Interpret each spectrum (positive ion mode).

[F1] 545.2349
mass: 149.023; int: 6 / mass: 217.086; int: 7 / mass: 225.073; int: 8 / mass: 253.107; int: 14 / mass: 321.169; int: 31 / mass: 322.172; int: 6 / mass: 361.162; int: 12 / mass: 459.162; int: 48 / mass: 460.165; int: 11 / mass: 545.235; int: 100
Likely formula C27H38O10 ([M+Na]+, ion C27H38NaO10+). Eluted at 17.5 min.
Peak formulas, by exact mass: 545.235 precursor; 459.162 C22H28NaO9+ (C5H10O lost); 361.162 C18H26NaO6+ (C9H12O4 lost); 321.169 C18H25O5+; 253.107 C13H17O5+; 225.073 C9H14NaO5+; 217.086 C13H13O3+; 149.023 C8H5O3+

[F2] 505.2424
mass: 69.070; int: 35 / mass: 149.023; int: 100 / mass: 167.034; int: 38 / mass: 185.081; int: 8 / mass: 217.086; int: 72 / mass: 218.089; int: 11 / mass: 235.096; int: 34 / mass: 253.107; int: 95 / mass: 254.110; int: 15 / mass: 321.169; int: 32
Tentative composition C27H37O9+. Eluted at 17.5 min.
Peak formulas, by exact mass: 321.169 C18H25O5+ (C9H12O4 lost); 253.107 C13H17O5+; 235.096 C13H15O4+; 217.086 C13H13O3+; 185.081 C9H13O4+; 167.034 C8H7O4+; 149.023 C8H5O3+; 69.070 C5H9+

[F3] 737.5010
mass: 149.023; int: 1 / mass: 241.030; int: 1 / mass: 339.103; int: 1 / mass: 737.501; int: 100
Ion formula C36H74NaO13+; adduct and structure open. This ion alone may not settle the call. Eluted at 17.5 min.

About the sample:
Source given for the study: environmental samples
Acquired on: Q Exactive
Study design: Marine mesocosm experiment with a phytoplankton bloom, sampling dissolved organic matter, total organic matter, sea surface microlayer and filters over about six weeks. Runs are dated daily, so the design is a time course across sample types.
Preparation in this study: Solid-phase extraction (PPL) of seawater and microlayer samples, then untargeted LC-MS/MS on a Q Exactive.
Run details: material: filter; setting: seaspray mesocosm; extract: solid-phase extraction (PPL)
Data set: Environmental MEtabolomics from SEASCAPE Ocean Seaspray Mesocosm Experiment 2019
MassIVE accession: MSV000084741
